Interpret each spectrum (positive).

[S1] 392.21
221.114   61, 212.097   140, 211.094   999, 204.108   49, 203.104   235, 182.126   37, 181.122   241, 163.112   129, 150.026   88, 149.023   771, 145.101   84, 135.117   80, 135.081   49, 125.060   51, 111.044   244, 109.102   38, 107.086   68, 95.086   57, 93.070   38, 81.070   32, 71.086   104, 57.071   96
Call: Small ions: 145.101 C11H13+, 125.060 C7H9O2+, 111.044 C6H7O2+, 107.086 C8H11+, 95.086 C7H11+, 71.086 C5H11+, 57.071 C4H9+. Eluted at 5.5 min.

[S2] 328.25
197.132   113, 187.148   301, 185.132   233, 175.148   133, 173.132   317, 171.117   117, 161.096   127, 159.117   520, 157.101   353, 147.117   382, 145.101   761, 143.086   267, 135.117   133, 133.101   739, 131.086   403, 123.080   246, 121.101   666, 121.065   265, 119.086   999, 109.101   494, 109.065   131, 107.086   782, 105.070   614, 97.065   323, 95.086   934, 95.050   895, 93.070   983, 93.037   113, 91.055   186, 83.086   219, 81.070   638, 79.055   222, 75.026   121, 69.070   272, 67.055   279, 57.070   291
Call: Small ions: 123.080 C8H11O+, 121.065 C8H9O+, 119.086 C9H11+, 109.101 C8H13+, 109.065 C7H9O+, 107.086 C8H11+, 105.070 C8H9+, 97.065 C6H9O+, 95.086 C7H11+, 95.050 C6H7O+, 93.070 C7H9+, 91.055 C7H7+, 83.086 C6H11+, 81.070 C6H9+, 79.055 C6H7+, 69.070 C5H9+, 67.055 C5H7+, 57.070 C4H9+. Commonly read as 91.055 (benzyl or tropylium), though other structures fit. Eluted at 5.6 min.

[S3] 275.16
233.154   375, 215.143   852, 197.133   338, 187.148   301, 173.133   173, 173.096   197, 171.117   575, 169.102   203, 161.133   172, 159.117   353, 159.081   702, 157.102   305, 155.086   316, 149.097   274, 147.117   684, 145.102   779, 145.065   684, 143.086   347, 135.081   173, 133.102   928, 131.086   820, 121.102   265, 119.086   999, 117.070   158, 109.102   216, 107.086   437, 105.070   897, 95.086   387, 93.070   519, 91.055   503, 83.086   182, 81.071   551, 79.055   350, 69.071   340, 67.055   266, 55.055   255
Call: Small ions: 169.102 C13H13+, 161.133 C12H17+, 157.102 C12H13+, 145.102 C11H13+, 131.086 C10H11+, 119.086 C9H11+, 109.102 C8H13+, 107.086 C8H11+, 105.070 C8H9+, 95.086 C7H11+, 93.070 C7H9+, 91.055 C7H7+, 83.086 C6H11+, 81.071 C6H9+, 79.055 C6H7+. Commonly read as 91.055 (benzyl or tropylium), though other structures fit. Eluted at 5.6 min.

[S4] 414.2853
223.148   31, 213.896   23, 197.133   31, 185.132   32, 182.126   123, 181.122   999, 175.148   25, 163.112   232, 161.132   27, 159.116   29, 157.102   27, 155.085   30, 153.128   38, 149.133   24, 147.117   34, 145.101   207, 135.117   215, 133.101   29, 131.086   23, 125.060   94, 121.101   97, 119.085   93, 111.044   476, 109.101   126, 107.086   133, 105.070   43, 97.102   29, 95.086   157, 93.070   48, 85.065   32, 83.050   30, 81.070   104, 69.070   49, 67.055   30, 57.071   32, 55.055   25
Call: Small ions: 145.101 C11H13+, 125.060 C7H9O2+, 119.085 C9H11+, 111.044 C6H7O2+, 109.101 C8H13+, 107.086 C8H11+, 95.086 C7H11+, 81.070 C6H9+. Eluted at 5.5 min.

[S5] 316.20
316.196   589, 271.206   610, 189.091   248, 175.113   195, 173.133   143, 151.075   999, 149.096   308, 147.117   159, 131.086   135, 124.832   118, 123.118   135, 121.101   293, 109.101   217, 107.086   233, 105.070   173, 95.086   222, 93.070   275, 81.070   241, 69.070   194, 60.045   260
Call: Small ions: 173.133 C13H17+, 149.096 C10H13O+, 131.086 C10H11+, 109.101 C8H13+, 107.086 C8H11+, 105.070 C8H9+, 95.086 C7H11+, 93.070 C7H9+, 81.070 C6H9+, 69.070 C5H9+, 60.045 C2H6NO+. Eluted at 5.5 min.

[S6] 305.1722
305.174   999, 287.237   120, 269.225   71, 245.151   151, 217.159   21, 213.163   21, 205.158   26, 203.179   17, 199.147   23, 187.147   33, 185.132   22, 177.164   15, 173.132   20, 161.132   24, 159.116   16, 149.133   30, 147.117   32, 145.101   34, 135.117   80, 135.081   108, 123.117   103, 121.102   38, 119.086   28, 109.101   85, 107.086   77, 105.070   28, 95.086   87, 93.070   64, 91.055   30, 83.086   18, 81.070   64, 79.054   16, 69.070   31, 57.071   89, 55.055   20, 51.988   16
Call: Small ions: 161.132 C12H17+, 149.133 C11H17+, 135.081 C9H11O+, 123.117 C9H15+, 119.086 C9H11+, 109.101 C8H13+, 107.086 C8H11+, 105.070 C8H9+, 95.086 C7H11+, 93.070 C7H9+, 91.055 C7H7+, 83.086 C6H11+, 81.070 C6H9+, 79.054 C6H7+, 69.070 C5H9+, 57.071 C4H9+, 55.055 C4H7+. Commonly read as 91.055 (benzyl or tropylium), though other structures fit. Eluted at 5.6 min.

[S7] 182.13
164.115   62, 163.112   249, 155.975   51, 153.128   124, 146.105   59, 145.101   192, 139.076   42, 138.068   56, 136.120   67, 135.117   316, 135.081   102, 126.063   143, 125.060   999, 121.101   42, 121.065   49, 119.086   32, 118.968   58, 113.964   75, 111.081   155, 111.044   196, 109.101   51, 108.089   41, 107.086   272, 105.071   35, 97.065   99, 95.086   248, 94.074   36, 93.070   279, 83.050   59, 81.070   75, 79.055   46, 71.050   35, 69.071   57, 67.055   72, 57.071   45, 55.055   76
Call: Small ions: 153.128 C10H17O+, 135.081 C9H11O+, 125.060 C7H9O2+, 111.081 C7H11O+, 111.044 C6H7O2+, 109.101 C8H13+, 107.086 C8H11+, 97.065 C6H9O+, 95.086 C7H11+, 93.070 C7H9+, 83.050 C5H7O+, 81.070 C6H9+, 69.071 C5H9+, 67.055 C5H7+. Eluted at 5.5 min.

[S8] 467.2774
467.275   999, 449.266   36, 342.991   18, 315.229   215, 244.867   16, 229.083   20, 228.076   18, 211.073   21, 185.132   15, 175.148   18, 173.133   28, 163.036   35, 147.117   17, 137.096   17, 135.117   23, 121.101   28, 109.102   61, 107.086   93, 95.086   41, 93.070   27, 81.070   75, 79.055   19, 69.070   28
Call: Small ions: 173.133 C13H17+, 109.102 C8H13+, 107.086 C8H11+, 95.086 C7H11+, 93.070 C7H9+, 81.070 C6H9+, 69.070 C5H9+. Eluted at 5.9 min.

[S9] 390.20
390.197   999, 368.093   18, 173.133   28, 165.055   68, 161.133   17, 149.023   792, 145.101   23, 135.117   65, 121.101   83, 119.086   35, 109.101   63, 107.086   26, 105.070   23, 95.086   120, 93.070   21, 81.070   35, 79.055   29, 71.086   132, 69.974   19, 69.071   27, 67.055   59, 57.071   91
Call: Small ions: 109.101 C8H13+, 95.086 C7H11+, 67.055 C5H7+, 57.071 C4H9+. Eluted at 5.7 min.

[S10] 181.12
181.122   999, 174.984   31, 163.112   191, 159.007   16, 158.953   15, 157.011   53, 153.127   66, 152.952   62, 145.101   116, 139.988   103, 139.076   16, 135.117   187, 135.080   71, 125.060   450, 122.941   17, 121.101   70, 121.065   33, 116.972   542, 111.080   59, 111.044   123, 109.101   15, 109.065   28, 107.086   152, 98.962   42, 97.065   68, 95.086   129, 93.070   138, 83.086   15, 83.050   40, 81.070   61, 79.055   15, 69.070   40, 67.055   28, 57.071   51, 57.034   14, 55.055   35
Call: Small ions: 135.080 C9H11O+, 121.065 C8H9O+, 111.080 C7H11O+, 109.065 C7H9O+, 107.086 C8H11+, 69.070 C5H9+, 55.055 C4H7+. Eluted at 5.7 min.

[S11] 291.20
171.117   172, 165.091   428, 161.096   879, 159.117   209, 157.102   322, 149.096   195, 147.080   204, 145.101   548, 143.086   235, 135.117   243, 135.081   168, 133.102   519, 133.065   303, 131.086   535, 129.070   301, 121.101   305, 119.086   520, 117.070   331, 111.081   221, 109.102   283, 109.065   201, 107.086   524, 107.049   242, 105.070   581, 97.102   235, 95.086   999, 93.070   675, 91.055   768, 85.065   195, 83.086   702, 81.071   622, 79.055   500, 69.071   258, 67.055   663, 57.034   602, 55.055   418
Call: Small ions: 97.102 C7H13+, 91.055 C7H7+, 85.065 C5H9O+, 83.086 C6H11+, 81.071 C6H9+, 79.055 C6H7+, 69.071 C5H9+, 67.055 C5H7+. Commonly read as 91.055 (benzyl or tropylium), though other structures fit. Eluted at 5.5 min.

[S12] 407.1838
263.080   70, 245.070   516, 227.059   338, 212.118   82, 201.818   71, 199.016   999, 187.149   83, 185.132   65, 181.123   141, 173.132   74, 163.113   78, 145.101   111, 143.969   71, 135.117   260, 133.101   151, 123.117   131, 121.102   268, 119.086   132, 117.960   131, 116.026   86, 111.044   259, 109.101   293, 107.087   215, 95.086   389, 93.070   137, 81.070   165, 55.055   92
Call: Small ions: 163.113 C11H15O+, 145.101 C11H13+, 123.117 C9H15+, 119.086 C9H11+, 111.044 C6H7O2+, 109.101 C8H13+, 95.086 C7H11+, 93.070 C7H9+, 81.070 C6H9+. Eluted at 5.5 min.

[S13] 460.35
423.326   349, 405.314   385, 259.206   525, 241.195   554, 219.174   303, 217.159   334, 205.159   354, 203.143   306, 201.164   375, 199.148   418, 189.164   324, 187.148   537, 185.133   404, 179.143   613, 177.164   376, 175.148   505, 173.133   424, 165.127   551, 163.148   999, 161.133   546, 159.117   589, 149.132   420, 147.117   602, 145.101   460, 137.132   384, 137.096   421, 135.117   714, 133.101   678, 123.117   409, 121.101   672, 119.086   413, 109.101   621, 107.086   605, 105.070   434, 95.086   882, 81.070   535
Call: Ion C29H47O4+, likely [M+H]+ of C29H46O4; structure open. Class: Prenol lipids. What was isolated is the M+1 isotope of that ion. (p = 0.75). Eluted at 5.7 min.

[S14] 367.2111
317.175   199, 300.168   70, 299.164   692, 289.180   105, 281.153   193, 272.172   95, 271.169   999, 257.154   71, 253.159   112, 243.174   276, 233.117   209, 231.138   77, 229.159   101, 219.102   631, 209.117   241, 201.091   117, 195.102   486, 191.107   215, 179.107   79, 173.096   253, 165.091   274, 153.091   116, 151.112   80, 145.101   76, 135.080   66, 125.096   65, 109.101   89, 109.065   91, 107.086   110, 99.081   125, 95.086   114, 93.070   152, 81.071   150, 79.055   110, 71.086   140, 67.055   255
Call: Small ions: 151.112 C10H15O+, 145.101 C11H13+, 135.080 C9H11O+, 125.096 C8H13O+, 109.101 C8H13+, 109.065 C7H9O+, 107.086 C8H11+, 99.081 C6H11O+, 95.086 C7H11+, 93.070 C7H9+, 81.071 C6H9+, 79.055 C6H7+, 71.086 C5H11+, 67.055 C5H7+. Eluted at 5.7 min.

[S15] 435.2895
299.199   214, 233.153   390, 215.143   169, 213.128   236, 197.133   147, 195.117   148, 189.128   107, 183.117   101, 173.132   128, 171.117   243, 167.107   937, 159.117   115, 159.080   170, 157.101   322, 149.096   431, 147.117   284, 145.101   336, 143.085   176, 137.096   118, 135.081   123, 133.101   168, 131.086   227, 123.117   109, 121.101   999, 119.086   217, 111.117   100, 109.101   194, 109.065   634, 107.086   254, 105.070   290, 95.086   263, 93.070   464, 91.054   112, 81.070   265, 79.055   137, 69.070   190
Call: Small ions: 173.132 C13H17+, 171.117 C13H15+, 159.117 C12H15+, 149.096 C10H13O+, 145.101 C11H13+, 143.085 C11H11+, 137.096 C9H13O+, 135.081 C9H11O+, 131.086 C10H11+, 123.117 C9H15+, 119.086 C9H11+, 111.117 C8H15+, 109.101 C8H13+, 109.065 C7H9O+, 107.086 C8H11+, 105.070 C8H9+, 95.086 C7H11+, 93.070 C7H9+, 91.054 C7H7+, 81.070 C6H9+, 79.055 C6H7+, 69.070 C5H9+. Eluted at 5.9 min.

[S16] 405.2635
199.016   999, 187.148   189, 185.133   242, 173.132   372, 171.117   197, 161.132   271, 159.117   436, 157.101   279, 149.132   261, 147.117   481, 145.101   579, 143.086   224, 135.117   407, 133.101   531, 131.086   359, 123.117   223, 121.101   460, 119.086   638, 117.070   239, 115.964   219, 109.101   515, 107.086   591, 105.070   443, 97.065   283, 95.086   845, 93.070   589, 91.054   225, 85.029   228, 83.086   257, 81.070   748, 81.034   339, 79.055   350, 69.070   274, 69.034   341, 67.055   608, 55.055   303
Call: Small ions: 173.132 C13H17+, 171.117 C13H15+, 161.132 C12H17+, 159.117 C12H15+, 157.101 C12H13+, 149.132 C11H17+, 145.101 C11H13+, 143.086 C11H11+, 131.086 C10H11+, 123.117 C9H15+, 119.086 C9H11+, 117.070 C9H9+, 109.101 C8H13+, 107.086 C8H11+, 105.070 C8H9+, 97.065 C6H9O+, 95.086 C7H11+, 93.070 C7H9+, 91.054 C7H7+, 85.029 C4H5O2+, 83.086 C6H11+, 81.070 C6H9+, 81.034 C5H5O+, 79.055 C6H7+, 69.070 C5H9+, 69.034 C4H5O+, 67.055 C5H7+, 55.055 C4H7+. Commonly read as 91.054 (benzyl or tropylium), though other structures fit. Eluted at 5.9 min.

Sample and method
Source: Euphorbiaceae
MS platform: Q-Exactive Plus
Preparation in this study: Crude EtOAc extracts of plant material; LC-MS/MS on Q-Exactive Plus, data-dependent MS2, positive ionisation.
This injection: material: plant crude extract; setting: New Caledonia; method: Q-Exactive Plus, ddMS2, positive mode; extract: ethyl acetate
Study: New Caledonian Euphorbiaceae part2
Accession: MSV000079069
